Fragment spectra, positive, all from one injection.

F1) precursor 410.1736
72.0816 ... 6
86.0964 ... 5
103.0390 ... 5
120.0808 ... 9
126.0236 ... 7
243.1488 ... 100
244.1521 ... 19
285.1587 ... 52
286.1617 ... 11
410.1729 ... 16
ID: Tentative composition C19H28N3O5S+. Confidence 0.58. Retention time: 3.2 min.
Peaks:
410.1729 precursor
285.1587 C17H21N2O2+
243.1488 C15H19N2O+
120.0808 C8H10N+
103.0390 C4H7O3+
86.0964 C5H12N+
72.0816 C4H10N+

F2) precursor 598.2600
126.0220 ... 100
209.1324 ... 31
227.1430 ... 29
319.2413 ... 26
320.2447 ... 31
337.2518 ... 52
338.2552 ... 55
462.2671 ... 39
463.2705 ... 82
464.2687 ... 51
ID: Tentative composition C26H46NO10S2+. The selected precursor is its M+2 isotope peak. Confidence 0.51. Retention time: 3.1 min.

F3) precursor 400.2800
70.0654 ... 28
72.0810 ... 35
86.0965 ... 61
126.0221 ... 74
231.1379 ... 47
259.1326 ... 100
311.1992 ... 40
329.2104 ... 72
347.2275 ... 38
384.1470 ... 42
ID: By mass alone: 86.0965 C5H12N+, 72.0810 C4H10N+, 70.0654 C4H8N+. Commonly read as 86.0965 (leucine or isoleucine immonium), 70.0654 (proline immonium), though other structures fit. Formula: undetermined. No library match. Retention time: 3.0 min.

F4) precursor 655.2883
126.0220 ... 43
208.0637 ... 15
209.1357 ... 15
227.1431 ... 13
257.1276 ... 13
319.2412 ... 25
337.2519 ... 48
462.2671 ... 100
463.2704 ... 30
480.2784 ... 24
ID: C28H51N2O11S2+; most likely C28H47NO11S2 as [M+NH4]+. No structure assigned. Confidence 0.74. Retention time: 3.1 min.
Peaks:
257.1276 C15H17N2O2+
227.1431 C16H19O+
209.1357 C13H21S+
208.0637 C7H14NO4S+
126.0220 C2H8NO3S+

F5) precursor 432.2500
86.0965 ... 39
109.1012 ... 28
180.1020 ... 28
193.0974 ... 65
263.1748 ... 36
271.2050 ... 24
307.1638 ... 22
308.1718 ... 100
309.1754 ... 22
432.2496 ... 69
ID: By mass alone: 109.1012 C8H13+, 86.0965 C5H12N+. Commonly read as 86.0965 (leucine or isoleucine immonium), though other structures fit. Candidate ion formulas, none certain: C23H34N3O5+, score 0.08. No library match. Retention time: 3.2 min.

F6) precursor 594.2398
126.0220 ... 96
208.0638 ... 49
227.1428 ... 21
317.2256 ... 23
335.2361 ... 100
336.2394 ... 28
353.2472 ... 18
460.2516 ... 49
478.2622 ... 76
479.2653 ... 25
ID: C26H44NO10S2+; most likely C26H43NO10S2 as [M+H]+. No structure assigned. Likely class: Steroids and steroid derivatives. Confidence 0.75. Retention time: 3.0 min.
Peaks:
353.2472 C24H33O2+
335.2361 C24H31O+
317.2256 C24H29+
227.1428 C16H19O+
208.0638 C7H14NO4S+
126.0220 C2H8NO3S+

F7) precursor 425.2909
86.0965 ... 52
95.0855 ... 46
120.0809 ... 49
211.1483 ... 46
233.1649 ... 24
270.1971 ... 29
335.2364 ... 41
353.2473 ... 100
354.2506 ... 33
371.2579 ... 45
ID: Precursor loses 3 H2O to 371.2579. By mass alone: 120.0809 C8H10N+, 95.0855 C7H11+, 86.0965 C5H12N+. Commonly read as 120.0809 (phenylalanine immonium), 86.0965 (leucine or isoleucine immonium), though other structures fit. Formula: undetermined. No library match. Retention time: 3.1 min.

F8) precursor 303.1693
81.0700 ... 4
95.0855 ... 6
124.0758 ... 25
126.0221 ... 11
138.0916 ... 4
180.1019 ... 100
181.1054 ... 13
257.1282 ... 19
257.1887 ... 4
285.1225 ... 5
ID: Tentative composition C17H23N2O3+. Confidence 0.53. Retention time: 3.2 min.
Peaks:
257.1282 C15H17N2O2+
180.1019 C10H14NO2+
124.0758 C7H10NO+
95.0855 C7H11+

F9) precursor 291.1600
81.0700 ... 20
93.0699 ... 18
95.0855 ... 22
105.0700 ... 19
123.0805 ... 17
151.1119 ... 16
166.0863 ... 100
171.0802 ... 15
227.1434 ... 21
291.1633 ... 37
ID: The ion is C17H23O4+. Confidence 0.98. Retention time: 3.0 min.
Peaks:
227.1434 C16H19O+
171.0802 C12H11O+
151.1119 C10H15O+
123.0805 C8H11O+
105.0700 C8H9+
95.0855 C7H11+
93.0699 C7H9+
81.0700 C6H9+

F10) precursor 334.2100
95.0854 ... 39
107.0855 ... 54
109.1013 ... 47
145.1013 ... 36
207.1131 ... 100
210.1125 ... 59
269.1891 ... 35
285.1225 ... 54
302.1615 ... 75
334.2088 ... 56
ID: The ion is C20H29O4+. The selected precursor is its M+1 isotope peak. Confidence 0.93. Retention time: 3.2 min.

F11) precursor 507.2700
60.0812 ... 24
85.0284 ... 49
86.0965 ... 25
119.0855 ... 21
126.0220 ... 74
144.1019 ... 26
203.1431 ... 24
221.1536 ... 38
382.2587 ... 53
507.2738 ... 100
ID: C23H43N2O8S+; most likely C23H42N2O8S as [M+H]+. No structure assigned. Confidence 0.77. Retention time: 3.2 min.
Peaks:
507.2738 precursor
382.2587 C21H36NO5+
221.1536 C14H21O2+
203.1431 C14H19O+
144.1019 C7H14NO2+
126.0220 C2H8NO3S+
119.0855 C9H11+
86.0965 C5H12N+
85.0284 C4H5O2+
60.0812 C3H10N+
Structure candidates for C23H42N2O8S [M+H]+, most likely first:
0.11 C[N+](C)(C)CC(CC(=O)[O-])OC(=O)CCCCCCCC=CCCCC(=O)NCCS(=O)(=O)O (in silico)
0.89 not listed

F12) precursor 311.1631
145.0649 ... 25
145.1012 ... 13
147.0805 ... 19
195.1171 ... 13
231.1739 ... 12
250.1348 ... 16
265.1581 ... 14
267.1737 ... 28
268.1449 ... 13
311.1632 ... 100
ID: The ion is C20H23O3+. A better scan would help confirm this. Confidence 0.92. Retention time: 3.2 min.
Peaks:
311.1632 precursor
268.1449 C18H20O2+•
267.1737 C19H23O+
265.1581 C19H21O+
250.1348 C18H18O+•
195.1171 C15H15+
147.0805 C10H11O+
145.1012 C11H13+
145.0649 C10H9O+

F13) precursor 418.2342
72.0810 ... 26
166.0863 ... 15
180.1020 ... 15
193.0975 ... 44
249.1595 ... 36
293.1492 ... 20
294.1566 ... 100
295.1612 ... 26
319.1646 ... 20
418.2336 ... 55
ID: By mass alone: 72.0810 C4H10N+. Candidate ion formulas, none certain: C22H32N3O5+, score 0.15. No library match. Retention time: 3.0 min.

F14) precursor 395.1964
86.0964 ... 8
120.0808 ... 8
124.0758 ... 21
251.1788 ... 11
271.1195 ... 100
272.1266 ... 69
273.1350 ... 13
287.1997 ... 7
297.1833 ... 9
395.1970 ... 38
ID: Tentative composition C23H27N2O4+. Confidence 0.81. Retention time: 3.2 min.
Peaks:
395.1970 precursor
297.1833 C20H25O2+
273.1350 C16H19NO3+•
272.1266 C16H18NO3+
271.1195 C16H17NO3+•
251.1788 C19H23+
124.0758 C7H10NO+
120.0808 C8H10N+
86.0964 C5H12N+

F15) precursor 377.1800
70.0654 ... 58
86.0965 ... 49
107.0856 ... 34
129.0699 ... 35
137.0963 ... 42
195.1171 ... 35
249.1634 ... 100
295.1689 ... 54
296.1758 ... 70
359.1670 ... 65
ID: By mass alone: 129.0699 C10H9+, 107.0856 C8H11+, 86.0965 C5H12N+, 70.0654 C4H8N+. Commonly read as 86.0965 (leucine or isoleucine immonium), 70.0654 (proline immonium), though other structures fit. Formula: undetermined. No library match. Retention time: 3.2 min.

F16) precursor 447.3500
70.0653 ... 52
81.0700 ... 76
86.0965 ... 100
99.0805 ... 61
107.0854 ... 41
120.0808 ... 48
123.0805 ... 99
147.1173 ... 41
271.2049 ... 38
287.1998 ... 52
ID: By mass alone: 147.1173 C11H15+, 120.0808 C8H10N+, 107.0854 C8H11+, 86.0965 C5H12N+, 81.0700 C6H9+, 70.0653 C4H8N+. Commonly read as 120.0808 (phenylalanine immonium), 86.0965 (leucine or isoleucine immonium), 70.0653 (proline immonium), though other structures fit. Formula: undetermined. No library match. Retention time: 3.1 min.

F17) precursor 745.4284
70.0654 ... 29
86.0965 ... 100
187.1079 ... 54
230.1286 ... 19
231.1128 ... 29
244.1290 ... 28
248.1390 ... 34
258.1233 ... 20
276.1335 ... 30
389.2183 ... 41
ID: Tentative composition C36H57N8O9+. Likely class: Polypeptides. Confidence 0.69. Retention time: 3.0 min.
Peaks:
276.1335 C14H18N3O3+
258.1233 C14H16N3O2+
248.1390 C13H18N3O2+
231.1128 C13H15N2O2+
230.1286 C13H16N3O+
187.1079 C8H15N2O3+
86.0965 C5H12N+
70.0654 C4H8N+

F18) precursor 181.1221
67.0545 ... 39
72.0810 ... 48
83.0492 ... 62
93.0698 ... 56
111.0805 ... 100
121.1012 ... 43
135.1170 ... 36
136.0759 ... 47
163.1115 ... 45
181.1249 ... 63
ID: Precursor loses H2O to 163.1115, CH2O2 to 135.1170, C2H4O2 to 121.1012. By mass alone: 135.1170 C10H15+, 121.1012 C9H13+, 93.0698 C7H9+, 72.0810 C4H10N+, 67.0545 C5H7+. Formula: undetermined. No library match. Retention time: 3.1 min.

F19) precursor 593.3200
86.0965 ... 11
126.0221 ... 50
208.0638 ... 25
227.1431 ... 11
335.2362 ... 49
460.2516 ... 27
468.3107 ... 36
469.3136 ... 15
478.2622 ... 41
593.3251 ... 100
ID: By mass alone: 86.0965 C5H12N+. Commonly read as 86.0965 (leucine or isoleucine immonium), though other structures fit. Formula: undetermined. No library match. Retention time: 3.2 min.

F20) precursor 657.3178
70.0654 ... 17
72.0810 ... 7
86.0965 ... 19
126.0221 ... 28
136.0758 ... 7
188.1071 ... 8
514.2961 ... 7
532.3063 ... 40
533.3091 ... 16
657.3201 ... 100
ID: By mass alone: 86.0965 C5H12N+, 72.0810 C4H10N+, 70.0654 C4H8N+. Commonly read as 86.0965 (leucine or isoleucine immonium), 70.0654 (proline immonium), though other structures fit. Formula: undetermined. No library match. Retention time: 3.0 min.

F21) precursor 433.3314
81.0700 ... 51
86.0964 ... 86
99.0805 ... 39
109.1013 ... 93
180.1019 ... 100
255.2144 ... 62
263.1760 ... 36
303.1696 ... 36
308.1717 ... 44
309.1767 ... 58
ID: By mass alone: 109.1013 C8H13+, 86.0964 C5H12N+, 81.0700 C6H9+. Commonly read as 86.0964 (leucine or isoleucine immonium), though other structures fit. Formula: undetermined. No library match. Retention time: 3.2 min.

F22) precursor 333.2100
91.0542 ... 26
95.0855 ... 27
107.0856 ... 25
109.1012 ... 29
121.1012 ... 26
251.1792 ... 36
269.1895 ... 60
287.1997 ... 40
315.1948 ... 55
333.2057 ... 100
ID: By mass alone: 121.1012 C9H13+, 109.1012 C8H13+, 107.0856 C8H11+, 95.0855 C7H11+, 91.0542 C7H7+. Commonly read as 91.0542 (benzyl or tropylium), though other structures fit. Formula: undetermined. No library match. Retention time: 3.0 min.

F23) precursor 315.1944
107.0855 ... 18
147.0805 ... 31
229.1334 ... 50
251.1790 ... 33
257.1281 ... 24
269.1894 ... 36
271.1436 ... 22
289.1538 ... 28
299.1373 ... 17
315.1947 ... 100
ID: The ion is C20H27O3+. Confidence 0.98. Retention time: 3.1 min.
Peaks:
315.1947 precursor
269.1894 C19H25O+
251.1790 C19H23+
147.0805 C10H11O+
107.0855 C8H11+

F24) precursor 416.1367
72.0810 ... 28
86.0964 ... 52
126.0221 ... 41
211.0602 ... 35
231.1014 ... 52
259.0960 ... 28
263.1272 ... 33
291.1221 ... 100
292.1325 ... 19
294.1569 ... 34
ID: C18H26NO8S+; most likely C18H25NO8S as [M+H]+. No structure assigned. Confidence 0.78. Retention time: 3.0 min.
Peaks:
291.1221 C16H19O5+
263.1272 C15H19O4+
259.0960 C15H15O4+
231.1014 C14H15O3+
211.0602 C10H11O5+
126.0221 C2H8NO3S+
86.0964 C5H12N+
72.0810 C4H10N+
Structure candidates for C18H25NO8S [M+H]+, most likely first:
0.21 COC1=C(OC)C(=O)C(CC=C(C)CCC(=O)NCCS(=O)(=O)O)=C(C)C1=O (in silico)
0.79 not listed

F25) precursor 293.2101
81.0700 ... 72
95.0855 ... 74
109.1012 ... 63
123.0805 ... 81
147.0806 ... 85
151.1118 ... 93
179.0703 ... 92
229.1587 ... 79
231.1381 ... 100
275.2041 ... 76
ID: Candidate ion formulas, none certain: C18H29O3+, score 0.55. If C18H29O3+: fragments: 231.1381 C15H19O2+, 229.1587 C16H21O+, 179.0703 C10H11O3+, 151.1118 C10H15O+, 147.0806 C10H11O+, 123.0805 C8H11O+, 109.1012 C8H13+, 95.0855 C7H11+, 81.0700 C6H9+. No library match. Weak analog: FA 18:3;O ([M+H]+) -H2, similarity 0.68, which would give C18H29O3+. Retention time: 3.1 min.

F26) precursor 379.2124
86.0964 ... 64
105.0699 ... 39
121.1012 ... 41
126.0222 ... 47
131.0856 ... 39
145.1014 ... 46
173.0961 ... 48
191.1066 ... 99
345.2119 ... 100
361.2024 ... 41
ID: Precursor loses H2O to 361.2024. By mass alone: 145.1014 C11H13+, 131.0856 C10H11+, 121.1012 C9H13+, 105.0699 C8H9+, 86.0964 C5H12N+. Commonly read as 86.0964 (leucine or isoleucine immonium), though other structures fit. Formula: undetermined. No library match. Retention time: 3.0 min.

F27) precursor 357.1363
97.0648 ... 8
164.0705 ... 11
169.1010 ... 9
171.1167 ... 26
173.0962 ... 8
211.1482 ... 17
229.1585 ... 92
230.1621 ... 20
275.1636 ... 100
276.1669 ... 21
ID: By mass alone: 171.1167 C13H15+, 169.1010 C13H13+. Candidate ion formulas, none certain: C13H27ClN2O5P+, score 0.10. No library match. Retention time: 3.1 min.

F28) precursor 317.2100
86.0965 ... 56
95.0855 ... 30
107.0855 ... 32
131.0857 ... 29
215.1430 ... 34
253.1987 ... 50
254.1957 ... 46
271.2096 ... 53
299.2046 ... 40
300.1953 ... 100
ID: By mass alone: 131.0857 C10H11+, 107.0855 C8H11+, 95.0855 C7H11+, 86.0965 C5H12N+. Commonly read as 86.0965 (leucine or isoleucine immonium), though other structures fit. Formula: undetermined. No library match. Retention time: 3.0 min.

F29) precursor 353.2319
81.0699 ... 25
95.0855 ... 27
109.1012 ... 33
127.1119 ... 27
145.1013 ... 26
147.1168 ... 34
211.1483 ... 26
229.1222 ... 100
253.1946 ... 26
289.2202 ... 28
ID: C20H33O5+; most likely C20H32O5 as [M+H]+. No structure assigned. Confidence 0.94. Retention time: 3.1 min.
Peaks:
253.1946 C19H25+
147.1168 C11H15+
145.1013 C11H13+
127.1119 C8H15O+
109.1012 C8H13+
95.0855 C7H11+
81.0699 C6H9+

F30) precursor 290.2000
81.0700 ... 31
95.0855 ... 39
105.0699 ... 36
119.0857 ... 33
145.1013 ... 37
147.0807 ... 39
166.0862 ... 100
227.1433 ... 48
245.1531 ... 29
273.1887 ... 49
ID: By mass alone: 95.0855 C7H11+, 81.0700 C6H9+. Formula: undetermined. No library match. Retention time: 3.1 min.

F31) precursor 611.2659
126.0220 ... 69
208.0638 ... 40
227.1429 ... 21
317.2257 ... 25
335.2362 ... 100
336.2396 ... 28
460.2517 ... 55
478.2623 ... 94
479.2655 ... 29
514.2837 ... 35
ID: C26H47N2O10S2+; most likely C26H43NO10S2 as [M+NH4]+. No structure assigned. Likely class: Steroids and steroid derivatives. Confidence 0.84. Retention time: 3.0 min.
Peaks:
514.2837 C26H44NO7S+
227.1429 C16H19O+
208.0638 C7H14NO4S+
126.0220 C2H8NO3S+

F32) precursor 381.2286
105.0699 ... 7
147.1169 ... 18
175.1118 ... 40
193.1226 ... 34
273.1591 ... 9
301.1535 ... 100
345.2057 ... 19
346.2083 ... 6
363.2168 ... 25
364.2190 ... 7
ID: Tentative composition C21H33O6+. This ion alone may not settle the call. Confidence 0.52. Retention time: 3.2 min.
Peaks:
363.2168 C21H31O5+
345.2057 C21H29O4+
193.1226 C12H17O2+
175.1118 C12H15O+
147.1169 C11H15+
105.0699 C8H9+

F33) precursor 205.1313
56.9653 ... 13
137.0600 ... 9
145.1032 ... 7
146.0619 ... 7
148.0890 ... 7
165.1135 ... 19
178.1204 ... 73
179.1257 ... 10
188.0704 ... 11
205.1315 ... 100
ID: Tentative composition C10H18N2NaO+. A better scan would help confirm this. Confidence 0.83. Retention time: 2.9 min.
Peaks:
205.1315 precursor
178.1204 C9H17NNaO+

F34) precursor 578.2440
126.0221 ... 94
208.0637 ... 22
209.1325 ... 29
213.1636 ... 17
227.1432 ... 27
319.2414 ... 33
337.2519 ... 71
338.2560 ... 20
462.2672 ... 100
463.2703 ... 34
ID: [M+H-H2O]+ of C26H45NO10S2; a weak lead is 3-Sulfocholyltaurine, CC(CCC(=O)NCCS(=O)(=O)O)C1CCC2C3C(O)CC4CC(OS(=O)(=O)O)CCC4(C)C3CC(O)C12C or something close to it. Likely class: Steroids and steroid derivatives. Confidence 0.52. Retention time: 3.2 min.
Peaks:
337.2519 C24H33O+
319.2414 C24H31+
227.1432 C16H19O+
213.1636 C16H21+
209.1325 C16H17+
208.0637 C7H14NO4S+
126.0221 C2H8NO3S+
Structure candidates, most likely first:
0.20 3-Sulfocholyltaurine, CC(CCC(=O)NCCS(=O)(=O)O)C1CCC2C3C(O)CC4CC(OS(=O)(=O)O)CCC4(C)C3CC(O)C12C as [M+H-H2O]+
0.07 CC(CCC(=O)NCCS(=O)(=O)O)C1CCC2C3C(OS(=O)(=O)O)CC4CC(O)CCC4(C)C3CC(O)C12C as [M+H-H2O]+
0.06 CC(CCC(=O)NCCS(=O)(=O)O)C1CCC2C3C(O)C=C4CC(OS(=O)(=O)O)CCC4(C)C3CCC12C as [M+H]+
0.67 not listed

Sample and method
Organism: Mus musculus
Mass spectrometer: Q Exactive
Health: obstructive sleep apnea model
Time: age 16 weeks
Medium: high-fat diet
Method: RPLC positive mode Q Exactive
Material: feces
Genotype: Ldlr knockout
Treatment: intermittent hypoxia and hypercapnia
Study: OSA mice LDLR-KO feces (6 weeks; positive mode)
